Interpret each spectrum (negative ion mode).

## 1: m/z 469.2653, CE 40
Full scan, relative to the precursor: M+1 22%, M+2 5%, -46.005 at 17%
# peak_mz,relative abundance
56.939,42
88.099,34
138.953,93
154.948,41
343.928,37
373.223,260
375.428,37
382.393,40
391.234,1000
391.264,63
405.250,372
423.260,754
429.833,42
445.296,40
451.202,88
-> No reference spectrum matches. Ranked ion formulas (unconfirmed): C21H41O11- (55% of fragment height). If C21H41O11-: assigned ions: 423.260 C20H39O9-, 405.250 C20H37O8-, 391.234 C19H35O8-, 373.223 C19H33O7-. Precursor loses CH2O2 to 423.260, CH2O2 + H2O to 405.250. Eluted at 594 s.

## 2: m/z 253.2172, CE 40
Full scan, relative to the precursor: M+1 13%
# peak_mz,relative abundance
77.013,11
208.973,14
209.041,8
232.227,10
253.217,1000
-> Ion formula C16H29O2-; adduct and structure open. Eluted at 597 s.

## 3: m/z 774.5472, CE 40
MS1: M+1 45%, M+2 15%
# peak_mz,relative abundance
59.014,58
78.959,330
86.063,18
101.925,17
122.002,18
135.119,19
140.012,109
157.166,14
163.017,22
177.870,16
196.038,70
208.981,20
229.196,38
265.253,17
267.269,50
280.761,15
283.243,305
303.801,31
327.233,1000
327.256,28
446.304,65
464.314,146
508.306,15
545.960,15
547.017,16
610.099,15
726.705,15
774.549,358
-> Tentatively the lipid PE O-40:7 (C45H78NO7P, [M-H]-). Confidence 0.58. Eluted at 612 s.
Fragment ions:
- 59.014 = C2H3O2-
- 78.959 = O3P-
- 140.012 = C2H7NO4P-
- 196.038 = C5H11NO5P-
- 267.269 = C18H35O-
- 283.243 = C21H31-
- 327.233 = C22H31O2-
- 446.304 = C23H45NO5P-
- 464.314 = C23H47NO6P-
- 774.549 = precursor

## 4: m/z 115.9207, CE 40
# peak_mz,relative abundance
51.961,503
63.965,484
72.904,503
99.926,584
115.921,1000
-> Likely inorganic or metal-containing ion. Confidence 0.65. Eluted at 596 s.

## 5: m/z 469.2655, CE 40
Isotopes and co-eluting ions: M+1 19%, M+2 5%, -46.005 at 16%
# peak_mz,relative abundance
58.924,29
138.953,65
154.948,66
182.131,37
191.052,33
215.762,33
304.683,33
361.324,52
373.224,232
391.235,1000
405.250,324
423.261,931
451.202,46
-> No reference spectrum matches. Ranked ion formulas (unconfirmed): C21H41O11- (66% of fragment height). If C21H41O11-: peaks explained: 423.261 C20H39O9-, 405.250 C20H37O8-, 391.235 C19H35O8-, 373.224 C19H33O7-. Precursor loses CH2O2 to 423.261, CH2O2 + H2O to 405.250. Eluted at 611 s.

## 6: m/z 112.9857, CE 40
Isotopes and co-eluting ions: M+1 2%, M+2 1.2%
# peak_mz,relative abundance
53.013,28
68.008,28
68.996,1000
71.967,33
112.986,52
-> [M-H]- of C2HF3O2; best candidate, uncertain: Trifluoroacetic acid, O=C(O)C(F)(F)F. Confidence 0.53. Eluted at 612 s.
Ranked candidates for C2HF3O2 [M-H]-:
- Trifluoroacetic acid, O=C(O)C(F)(F)F, p=0.53
- 2,2-difluoro-2-hydroxyacetyl fluoride, O=C(F)C(O)(F)F, p=0.10
- 3,3,4-trifluorodioxetane, FC1OOC1(F)F, p=0.04
- not listed, p=0.33
Fragment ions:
- 68.996 = CF3- (CO2 lost)
- 112.986 = precursor

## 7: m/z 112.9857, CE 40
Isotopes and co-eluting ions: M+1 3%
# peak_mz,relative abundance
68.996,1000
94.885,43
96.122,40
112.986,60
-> [M-H]- of C2HF3O2; best candidate, uncertain: Trifluoroacetic acid, O=C(O)C(F)(F)F. Likely class: Carboxylic acids and derivatives. Confidence 0.53. Eluted at 588 s.
Ranked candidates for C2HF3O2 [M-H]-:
- Trifluoroacetic acid, O=C(O)C(F)(F)F, p=0.53
- 2,2-difluoro-2-hydroxyacetyl fluoride, O=C(F)C(O)(F)F, p=0.10
- 3,3,4-trifluorodioxetane, FC1OOC1(F)F, p=0.04
- not listed, p=0.33
Fragment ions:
- 68.996 = CF3- (CO2 lost)
- 112.986 = precursor

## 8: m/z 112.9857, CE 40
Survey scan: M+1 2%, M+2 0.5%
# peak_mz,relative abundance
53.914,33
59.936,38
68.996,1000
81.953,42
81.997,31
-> [M-H]- of C2HF3O2; best candidate, uncertain: Trifluoroacetic acid, O=C(O)C(F)(F)F. Likely class: Carboxylic acids and derivatives. Confidence 0.53. Eluted at 592 s.
Ranked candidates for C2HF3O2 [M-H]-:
- Trifluoroacetic acid, O=C(O)C(F)(F)F, p=0.53
- 2,2-difluoro-2-hydroxyacetyl fluoride, O=C(F)C(O)(F)F, p=0.10
- 3,3,4-trifluorodioxetane, FC1OOC1(F)F, p=0.05
- not listed, p=0.32
Fragment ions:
- 68.996 = CF3- (CO2 lost)

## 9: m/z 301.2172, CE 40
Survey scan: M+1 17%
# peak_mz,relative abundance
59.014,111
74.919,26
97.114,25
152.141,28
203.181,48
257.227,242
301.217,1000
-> Likely the lipid FA 20:5 (C20H30O2, [M-H]-). Confidence 0.90. Eluted at 590 s.
Fragment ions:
- 59.014 = C2H3O2-
- 203.181 = C15H23- (C5H6O2 lost)
- 257.227 = C19H29- (CO2 lost)
- 301.217 = precursor

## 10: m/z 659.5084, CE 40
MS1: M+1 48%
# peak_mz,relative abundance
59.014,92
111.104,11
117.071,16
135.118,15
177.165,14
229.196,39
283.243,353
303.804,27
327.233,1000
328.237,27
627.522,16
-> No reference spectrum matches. Ranked ion formulas (unconfirmed): C37H71O9- (86% of fragment height). Top candidate: [M-H]- of C37H72O9. If C37H71O9-: fragments: 327.233 C22H31O2-, 283.243 C21H31-, 59.014 C2H3O2-. Eluted at 600 s.

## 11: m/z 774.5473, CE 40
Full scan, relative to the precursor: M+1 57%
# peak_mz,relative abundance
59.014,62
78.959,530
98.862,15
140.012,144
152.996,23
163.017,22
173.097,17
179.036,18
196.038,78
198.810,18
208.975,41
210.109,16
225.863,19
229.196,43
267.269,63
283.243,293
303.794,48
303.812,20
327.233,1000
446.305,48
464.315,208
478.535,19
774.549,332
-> Tentatively the lipid PE O-40:7 (C45H78NO7P, [M-H]-). Confidence 0.58. Eluted at 608 s.
Fragment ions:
- 59.014 = C2H3O2-
- 78.959 = O3P-
- 140.012 = C2H7NO4P-
- 196.038 = C5H11NO5P-
- 229.196 = C17H25-
- 267.269 = C18H35O-
- 283.243 = C21H31-
- 327.233 = C22H31O2-
- 446.305 = C23H45NO5P-
- 464.315 = C23H47NO6P-
- 774.549 = precursor

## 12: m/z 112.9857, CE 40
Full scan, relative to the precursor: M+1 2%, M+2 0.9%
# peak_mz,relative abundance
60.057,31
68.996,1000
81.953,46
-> [M-H]- of C2HF3O2; best candidate, uncertain: Trifluoroacetic acid, O=C(O)C(F)(F)F. Likely class: Carboxylic acids and derivatives. Confidence 0.53. Eluted at 608 s.
Ranked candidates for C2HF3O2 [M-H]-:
- Trifluoroacetic acid, O=C(O)C(F)(F)F, p=0.53
- 2,2-difluoro-2-hydroxyacetyl fluoride, O=C(F)C(O)(F)F, p=0.09
- difluoromethyl carbonofluoridate, O=C(F)OC(F)F, p=0.04
- not listed, p=0.34
Fragment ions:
- 68.996 = CF3- (CO2 lost)

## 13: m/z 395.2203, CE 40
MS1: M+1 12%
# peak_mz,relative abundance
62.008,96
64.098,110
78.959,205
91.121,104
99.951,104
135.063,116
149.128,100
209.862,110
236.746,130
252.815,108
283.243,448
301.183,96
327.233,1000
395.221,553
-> Likely formula C22H32O2 ([M-H+HCOONa]-, ion C23H32NaO4-). Another ion of the same compound would help confirm this. Confidence 0.72. Eluted at 601 s.
Fragment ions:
- 283.243 = C21H31-
- 327.233 = C22H31O2- (CHNaO2 lost)
- 395.221 = precursor

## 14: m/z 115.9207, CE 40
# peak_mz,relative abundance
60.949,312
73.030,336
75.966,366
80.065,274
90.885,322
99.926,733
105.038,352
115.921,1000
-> Likely inorganic or metal-containing ion. Confidence 0.65. Eluted at 584 s.

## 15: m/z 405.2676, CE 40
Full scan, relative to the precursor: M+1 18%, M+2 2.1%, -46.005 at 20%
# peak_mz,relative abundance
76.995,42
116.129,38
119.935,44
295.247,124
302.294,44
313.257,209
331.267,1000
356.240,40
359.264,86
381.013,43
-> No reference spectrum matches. Ranked ion formulas (unconfirmed): C21H41O5S- (69% of fragment height). Precursor loses C2H2O3 to 331.267. Eluted at 593 s.

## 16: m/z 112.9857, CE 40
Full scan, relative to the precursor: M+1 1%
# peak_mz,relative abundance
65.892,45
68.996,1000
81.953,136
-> [M-H]- of C2HF3O2; best candidate, uncertain: Trifluoroacetic acid, O=C(O)C(F)(F)F. Likely class: Carboxylic acids and derivatives. Confidence 0.53. Eluted at 604 s.
Ranked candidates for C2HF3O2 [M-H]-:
- Trifluoroacetic acid, O=C(O)C(F)(F)F, p=0.53
- 2,2-difluoro-2-hydroxyacetyl fluoride, O=C(F)C(O)(F)F, p=0.10
- difluoromethyl carbonofluoridate, O=C(F)OC(F)F, p=0.05
- not listed, p=0.32
Fragment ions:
- 68.996 = CF3- (CO2 lost)

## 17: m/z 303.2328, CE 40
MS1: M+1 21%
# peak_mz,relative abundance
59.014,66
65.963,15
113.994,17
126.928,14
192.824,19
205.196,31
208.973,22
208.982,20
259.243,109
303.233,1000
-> Tentative composition C20H31O2-. This scan alone may not settle the call. Confidence 0.84. Eluted at 611 s.
Fragment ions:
- 59.014 = C2H3O2-
- 205.196 = C15H25- (C5H6O2 lost)
- 259.243 = C19H31- (CO2 lost)
- 303.233 = precursor

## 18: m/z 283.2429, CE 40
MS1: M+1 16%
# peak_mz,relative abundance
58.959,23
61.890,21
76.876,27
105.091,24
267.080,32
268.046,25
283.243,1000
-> Ion formula C21H31-; adduct and structure open. This scan alone may not settle the call. Eluted at 601 s.

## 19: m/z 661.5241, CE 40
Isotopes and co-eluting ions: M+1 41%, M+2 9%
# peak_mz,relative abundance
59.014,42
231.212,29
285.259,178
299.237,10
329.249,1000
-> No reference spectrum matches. Ranked ion formulas (unconfirmed): C37H73O9- (100% of fragment height). If C37H73O9-: assigned ions: 329.249 C22H33O2-, 285.259 C21H33-, 59.014 C2H3O2-. Eluted at 612 s.

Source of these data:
Species: Homo sapiens
Acquired on: Thermo Q Exactive HF-X Orbitrap
Method: reversed phase C18, negative mode
Material: monocytes (cultured cells)
Treatment: beta-glucan plus physiologic carbon sources
Sample: chromatography: Reversed phase; ACQUITY UPLC BEH C18 (100 x 2.1mm,1.7um); sample source: Cultured cells
Study: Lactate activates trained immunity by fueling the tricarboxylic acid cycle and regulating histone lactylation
